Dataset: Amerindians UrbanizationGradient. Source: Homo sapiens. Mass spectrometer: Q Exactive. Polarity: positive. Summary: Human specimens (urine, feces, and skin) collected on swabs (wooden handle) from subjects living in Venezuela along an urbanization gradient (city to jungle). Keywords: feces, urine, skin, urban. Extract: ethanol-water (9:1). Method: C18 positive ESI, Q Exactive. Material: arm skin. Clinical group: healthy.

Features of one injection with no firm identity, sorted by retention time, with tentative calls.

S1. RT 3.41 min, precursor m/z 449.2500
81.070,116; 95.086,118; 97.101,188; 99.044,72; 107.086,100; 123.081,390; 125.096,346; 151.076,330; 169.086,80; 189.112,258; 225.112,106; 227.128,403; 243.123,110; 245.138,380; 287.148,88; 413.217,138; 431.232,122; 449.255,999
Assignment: Small ions: 107.086 C8H11+, 97.101 C7H13+, 95.086 C7H11+, 81.070 C6H9+. Ranked ion formulas (unconfirmed): C20H37N2O9+, score 0.15. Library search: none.

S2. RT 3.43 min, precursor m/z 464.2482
83.086,72 <C6H11+>; 93.070,134 <C7H9+>; 97.101,226 <C7H13+>; 107.086,91 <C8H11+>; 111.081,116 <C7H11O+>; 121.065,73 <C8H9O+>; 125.096,424; 139.075,922 <C8H11O2+>; 167.070,732 <C9H11O3+>; 171.102,104 <C9H15O3+>; 185.081,142 <C9H13O4+>; 189.112,430 <C9H17O4+>; 227.128,999 <C12H19O4+>; 241.107,239 <C12H17O5+>; 245.138,909 <C12H21O5+>; 259.118,177 <C12H19O6+>; 411.201,276 <C21H31O8+ (loss of 2 H2O + NH3)>; 429.211,470 <C21H33O9+ (loss of H2O + NH3)>
Assignment: Tentative composition C21H38NO10+.

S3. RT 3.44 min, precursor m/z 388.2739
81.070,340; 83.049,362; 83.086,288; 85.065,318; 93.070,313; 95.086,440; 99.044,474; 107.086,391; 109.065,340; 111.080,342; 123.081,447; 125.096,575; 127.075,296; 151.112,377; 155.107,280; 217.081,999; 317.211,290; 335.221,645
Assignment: Small ions: 155.107 C9H15O2+, 107.086 C8H11+, 95.086 C7H11+, 93.070 C7H9+, 85.065 C5H9O+, 83.086 C6H11+, 83.049 C5H7O+, 81.070 C6H9+. No confident formula. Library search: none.

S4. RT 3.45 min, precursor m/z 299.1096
81.070,59 <C6H9+>; 83.086,60 <C6H11+>; 93.070,90 <C7H9+>; 95.086,65 <C7H11+>; 97.065,66 <C6H9O+>; 97.101,117 <C7H13+>; 107.086,74 <C8H11+ (loss of C4H9NaO7)>; 109.101,61 <C8H13+ (loss of C4H7NaO7)>; 111.081,271 <C7H11O+ (loss of C5H9NaO6)>; 123.080,57; 125.096,148; 127.112,54 <C8H15O+ (loss of C4H5NaO6)>; 155.107,66 <C9H15O2+ (loss of C3H5NaO5)>; 189.112,83 <C9H17O4+ (loss of C3H3NaO3)>; 229.075,85; 247.085,203; 263.164,66; 299.110,999 <C12H20NaO7+ precursor>
Assignment: [M+Na]+ of C12H20O7, probably Triethyl citrate, CCOC(=O)CC(O)(CC(=O)OCC)C(=O)OCC. Confidence 0.78.
Structure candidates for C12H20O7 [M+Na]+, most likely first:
Triethyl citrate, CCOC(=O)CC(O)(CC(=O)OCC)C(=O)OCC: 0.78
something else: 0.22

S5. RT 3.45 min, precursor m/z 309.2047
71.049,173 <C4H7O+>; 83.049,999 <C5H7O+>; 85.065,214 <C5H9O+>; 95.086,182 <C7H11+>; 99.044,421 <C5H7O2+>; 107.086,203 <C8H11+>; 109.065,251 <C7H9O+>; 123.081,324; 125.096,234; 133.101,182; 135.080,235; 149.096,417; 153.091,221 <C9H13O2+ (loss of C9H16O2)>; 163.112,257 <C11H15O+ (loss of C7H14O3)>; 205.123,198 <C13H17O2+ (loss of C5H12O2)>; 273.185,199 <C18H25O2+ (loss of 2 H2O)>; 290.211,320; 291.190,336
Assignment: Tentative composition C18H29O4+. A better scan would help confirm this. Confidence 0.83.

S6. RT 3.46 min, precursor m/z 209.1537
84.960,999; 93.070,499 <C7H9+ (loss of C6H12O2)>; 99.044,415 <C5H7O2+ (loss of C8H14)>; 99.081,312 <C6H11O+ (loss of C7H10O)>; 105.070,306 <C8H9+ (loss of C5H12O2)>; 106.041,377 <C7H6O+•>; 107.086,470 <C8H11+ (loss of C5H10O2)>; 109.065,500 <C7H9O+ (loss of C6H12O)>; 121.065,571 <C8H9O+ (loss of C5H12O)>; 121.101,388; 123.081,498; 133.101,507; 143.997,347; 145.101,357 <C11H13+ (loss of C2H8O2)>; 149.060,745; 151.112,506 <C10H15O+ (loss of C3H6O)>; 163.112,319 <C11H15O+ (loss of C2H6O)>; 177.055,357
Assignment: C13H21O2+; most likely C13H20O2 as [M+H]+. No structure assigned. Confidence 0.82.

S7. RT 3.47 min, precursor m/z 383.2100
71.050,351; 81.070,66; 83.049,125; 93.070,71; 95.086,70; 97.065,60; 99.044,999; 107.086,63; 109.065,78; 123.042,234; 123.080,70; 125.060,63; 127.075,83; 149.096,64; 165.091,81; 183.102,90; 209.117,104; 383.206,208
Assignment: Tentative composition C16H32NO9+. What was isolated is the M+1 isotope of that ion. Confidence 0.54.

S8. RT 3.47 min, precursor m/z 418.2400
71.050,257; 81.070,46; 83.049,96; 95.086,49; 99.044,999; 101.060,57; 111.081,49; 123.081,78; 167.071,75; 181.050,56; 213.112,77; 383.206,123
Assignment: Small ions: 83.049 C5H7O+, 71.050 C4H7O+. Ranked ion formulas (unconfirmed): C18H37NNaO8+, score 0.10. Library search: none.

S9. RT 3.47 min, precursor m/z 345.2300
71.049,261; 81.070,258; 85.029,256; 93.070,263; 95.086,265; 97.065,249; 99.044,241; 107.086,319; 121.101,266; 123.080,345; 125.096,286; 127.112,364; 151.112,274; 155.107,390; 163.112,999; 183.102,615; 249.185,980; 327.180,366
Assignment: Small ions: 151.112 C10H15O+, 107.086 C8H11+, 95.086 C7H11+, 93.070 C7H9+, 85.029 C4H5O2+, 81.070 C6H9+, 71.049 C4H7O+. No confident formula. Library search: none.

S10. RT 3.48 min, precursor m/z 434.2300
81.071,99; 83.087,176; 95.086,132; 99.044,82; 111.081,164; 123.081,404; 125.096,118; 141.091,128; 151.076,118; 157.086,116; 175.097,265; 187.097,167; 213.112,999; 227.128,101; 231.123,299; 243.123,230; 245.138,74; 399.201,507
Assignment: Small ions: 157.086 C8H13O3+, 95.086 C7H11+. No confident formula. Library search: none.

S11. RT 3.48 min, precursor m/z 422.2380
69.070,153 <C5H9+>; 83.086,423 <C6H11+>; 97.101,252 <C7H13+>; 111.080,289 <C7H11O+>; 125.096,435; 143.070,486 <C7H11O3+>; 157.086,210 <C8H13O3+>; 161.081,144 <C7H13O4+>; 175.097,544 <C8H15O4+>; 189.112,529 <C9H17O4+>; 199.097,206 <C10H15O4+>; 213.112,770 <C11H17O4+>; 217.107,628 <C10H17O5+>; 227.128,927 <C12H19O4+ (loss of C7H17NO5)>; 231.123,926 <C11H19O5+ (loss of C8H17NO4)>; 245.138,999 <C12H21O5+ (loss of C7H15NO4)>; 369.191,152 <C19H29O7+ (loss of 2 H2O + NH3)>; 387.202,678 <C19H31O8+ (loss of H2O + NH3)>
Assignment: Tentative composition C19H36NO9+.

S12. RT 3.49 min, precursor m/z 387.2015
55.055,254 <C4H7+>; 69.070,492 <C5H9+>; 79.055,175 <C6H7+>; 83.086,999 <C6H11+>; 97.065,277 <C6H9O+>; 97.101,467 <C7H13+>; 107.086,221 <C8H11+>; 111.081,509 <C7H11O+>; 125.096,628; 143.070,838 <C7H11O3+>; 157.086,213 <C8H13O3+>; 161.082,188 <C7H13O4+>; 167.070,198 <C9H11O3+>; 175.097,514 <C8H15O4+>; 189.112,349 <C9H17O4+ (loss of C10H14O4)>; 213.112,299 <C11H17O4+ (loss of C8H14O4)>; 227.128,314 <C12H19O4+ (loss of C7H12O4)>; 387.204,550 <C19H31O8+ precursor>
Assignment: C19H31O8+; most likely C19H30O8 as [M+H]+. No structure assigned. Confidence 0.79.

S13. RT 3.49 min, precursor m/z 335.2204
81.070,69 <C6H9+>; 85.065,77 <C5H9O+>; 93.070,108 <C7H9+>; 95.086,94 <C7H11+>; 99.044,90 <C5H7O2+>; 107.086,102 <C8H11+>; 109.065,91 <C7H9O+>; 111.081,82 <C7H11O+>; 121.101,68; 123.080,132; 125.096,180; 135.081,84; 151.076,85 <C9H11O2+ (loss of C11H20O2)>; 151.112,75 <C10H15O+ (loss of C10H16O3)>; 277.177,637; 317.174,78; 317.211,71 <C20H29O3+ (loss of H2O)>; 335.220,999 <C20H31O4+ precursor>
Assignment: Ion formula C20H31O4+; adduct and structure open. A better scan would help confirm this. Confidence 0.95.

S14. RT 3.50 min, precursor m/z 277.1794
71.049,191 <C4H7O+>; 81.070,160 <C6H9+ (loss of C9H17NaO3)>; 93.070,268 <C7H9+ (loss of C8H17NaO3)>; 95.086,340 <C7H11+ (loss of C8H15NaO3)>; 99.044,293 <C5H7O2+ (loss of C10H19NaO)>; 107.086,264 <C8H11+ (loss of C7H15NaO3)>; 109.101,216 <C8H13+ (loss of C7H13NaO3)>; 119.086,188 <C9H11+ (loss of C6H15NaO3)>; 121.101,169; 125.096,261; 133.101,227; 145.101,217 <C11H13+ (loss of C4H13NaO3)>; 149.096,158; 157.050,477; 159.117,178 <C12H15+ (loss of C3H11NaO3)>; 173.133,180 <C13H17+ (loss of C2H9NaO3)>; 189.112,468; 277.178,999 <C15H26NaO3+ precursor>
Assignment: Tentative composition C15H26NaO3+. Confidence 0.59.

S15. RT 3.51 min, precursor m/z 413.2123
83.086,58 <C6H11+>; 93.070,54 <C7H9+>; 95.049,60 <C6H7O+>; 95.086,58 <C7H11+>; 99.044,102 <C5H7O2+>; 107.086,83 <C8H11+>; 109.065,60 <C7H9O+>; 111.081,52 <C7H11O+>; 123.081,69; 125.096,142; 135.081,51; 143.107,78 <C8H15O2+>; 149.096,55; 167.107,60 <C10H15O2+>; 197.079,96 <C8H14NaO4+>; 209.117,79 <C12H17O3+>; 211.095,76 <C9H16NaO4+>; 413.215,999 <C19H34NaO8+ precursor>
Assignment: Tentative composition C19H34NaO8+. This ion alone may not settle the call. Confidence 0.69.

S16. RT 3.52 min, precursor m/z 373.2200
55.055,392 <C4H7+>; 67.055,116 <C5H7+>; 69.070,171 <C5H9+>; 79.054,138 <C6H7+>; 81.070,97 <C6H9+>; 83.086,999 <C6H11+>; 93.070,137 <C7H9+>; 97.101,507 <C7H13+>; 107.086,200 <C8H11+>; 111.081,432 <C7H11O+>; 125.096,558; 129.091,186 <C7H13O2+>; 139.075,92 <C8H11O2+>; 157.086,135 <C8H13O3+>; 175.097,412 <C8H15O4+ (loss of C11H18O3)>; 189.112,294 <C9H17O4+ (loss of C10H16O3)>; 245.138,216 <C12H21O5+ (loss of C7H12O2)>; 373.224,318 <C19H33O7+ precursor>
Assignment: Tentative composition C19H33O7+. Confidence 0.88.

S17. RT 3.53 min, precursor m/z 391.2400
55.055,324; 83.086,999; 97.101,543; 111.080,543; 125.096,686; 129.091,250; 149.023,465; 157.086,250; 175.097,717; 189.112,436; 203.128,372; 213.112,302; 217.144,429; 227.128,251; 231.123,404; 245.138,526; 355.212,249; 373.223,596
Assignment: Small ions: 97.101 C7H13+, 83.086 C6H11+, 55.055 C4H7+. No confident formula. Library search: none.

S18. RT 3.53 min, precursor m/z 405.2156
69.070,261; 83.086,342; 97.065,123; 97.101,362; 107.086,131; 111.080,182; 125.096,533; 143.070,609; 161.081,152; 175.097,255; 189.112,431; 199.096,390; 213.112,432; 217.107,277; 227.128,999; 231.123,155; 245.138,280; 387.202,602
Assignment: Small ions: 107.086 C8H11+, 97.101 C7H13+, 83.086 C6H11+, 69.070 C5H9+. No confident formula. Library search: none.

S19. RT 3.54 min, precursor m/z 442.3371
57.034,68 <C3H5O+>; 59.050,999 <C3H7O+>; 99.044,55 <C5H7O2+>; 107.086,41 <C8H11+>; 109.065,42 <C7H9O+>; 117.091,390 <C6H13O2+>; 125.096,51; 153.091,44 <C9H13O2+>; 175.133,130 <C9H19O3+>; 233.175,42 <C12H25O4+>
Assignment: [M+NH4]+ of C21H44O8, probably PPG (7), CC(O)COC(C)COC(C)COC(C)COC(C)COC(C)COC(C)CO. Likely class: Organooxygen compounds. Confidence 0.70.
Structure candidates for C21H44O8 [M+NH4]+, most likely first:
PPG (7), CC(O)COC(C)COC(C)COC(C)COC(C)COC(C)COC(C)CO: 0.70
CC(O)COCC(C)OCC(C)OCC(C)OCC(C)OCC(C)OCC(C)O: 0.05
something else: 0.25

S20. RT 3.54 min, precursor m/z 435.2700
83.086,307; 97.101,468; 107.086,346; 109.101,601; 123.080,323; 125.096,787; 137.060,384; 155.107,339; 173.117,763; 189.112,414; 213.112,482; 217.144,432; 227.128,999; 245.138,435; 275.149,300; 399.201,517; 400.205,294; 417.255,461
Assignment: Small ions: 109.101 C8H13+, 107.086 C8H11+, 97.101 C7H13+, 83.086 C6H11+. Ranked ion formulas (unconfirmed): C20H39N2O8+, score 0.11. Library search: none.

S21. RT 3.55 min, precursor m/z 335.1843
81.070,72 <C6H9+>; 85.065,70 <C5H9O+>; 93.070,73 <C7H9+>; 95.049,62 <C6H7O+>; 95.086,106 <C7H11+>; 99.044,82 <C5H7O2+>; 107.086,91 <C8H11+>; 109.065,92 <C7H9O+>; 109.101,58 <C8H13+>; 111.081,64 <C7H11O+>; 123.080,89; 125.096,121; 133.101,62; 135.080,62; 147.117,60 <C11H15+ (loss of C6H13NaO5)>; 151.112,61 <C10H15O+ (loss of C7H13NaO4)>; 277.176,137 <C15H26NaO3+ (loss of C2H2O2)>; 335.183,999 <C17H28NaO5+ precursor>
Assignment: Tentative composition C17H28NaO5+. This ion alone may not settle the call. Confidence 0.85.

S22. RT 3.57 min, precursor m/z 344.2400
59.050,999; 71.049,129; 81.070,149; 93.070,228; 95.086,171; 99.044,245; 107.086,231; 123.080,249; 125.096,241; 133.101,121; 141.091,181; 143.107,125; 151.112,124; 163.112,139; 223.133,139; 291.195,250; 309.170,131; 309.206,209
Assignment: Small ions: 107.086 C8H11+, 95.086 C7H11+, 93.070 C7H9+, 81.070 C6H9+, 71.049 C4H7O+, 59.050 C3H7O+. No confident formula. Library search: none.

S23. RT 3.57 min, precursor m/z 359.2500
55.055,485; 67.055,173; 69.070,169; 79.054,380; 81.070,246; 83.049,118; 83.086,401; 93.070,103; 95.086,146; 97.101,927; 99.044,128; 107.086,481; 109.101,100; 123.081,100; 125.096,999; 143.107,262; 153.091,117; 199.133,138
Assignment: Small ions: 109.101 C8H13+, 107.086 C8H11+, 97.101 C7H13+, 95.086 C7H11+, 93.070 C7H9+, 83.086 C6H11+, 83.049 C5H7O+, 81.070 C6H9+, 79.054 C6H7+, 69.070 C5H9+, 67.055 C5H7+, 55.055 C4H7+. No confident formula. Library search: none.

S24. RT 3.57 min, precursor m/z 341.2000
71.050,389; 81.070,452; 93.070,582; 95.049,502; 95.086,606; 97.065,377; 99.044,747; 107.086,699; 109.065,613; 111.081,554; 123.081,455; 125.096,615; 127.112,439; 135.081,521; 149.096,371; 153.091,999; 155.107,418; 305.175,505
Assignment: Small ions: 107.086 C8H11+, 95.086 C7H11+, 93.070 C7H9+, 81.070 C6H9+, 71.050 C4H7O+. No confident formula. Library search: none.

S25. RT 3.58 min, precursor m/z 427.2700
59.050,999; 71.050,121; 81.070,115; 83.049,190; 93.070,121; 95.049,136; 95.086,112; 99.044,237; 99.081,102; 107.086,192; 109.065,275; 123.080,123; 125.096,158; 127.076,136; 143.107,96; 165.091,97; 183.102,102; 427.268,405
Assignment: Small ions: 107.086 C8H11+, 95.086 C7H11+, 93.070 C7H9+, 83.049 C5H7O+, 81.070 C6H9+, 71.050 C4H7O+, 59.050 C3H7O+. Ranked ion formulas (unconfirmed): C23H39O7+, score 0.48. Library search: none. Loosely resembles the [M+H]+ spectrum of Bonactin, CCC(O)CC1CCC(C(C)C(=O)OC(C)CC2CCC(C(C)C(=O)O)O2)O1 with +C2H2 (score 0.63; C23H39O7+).
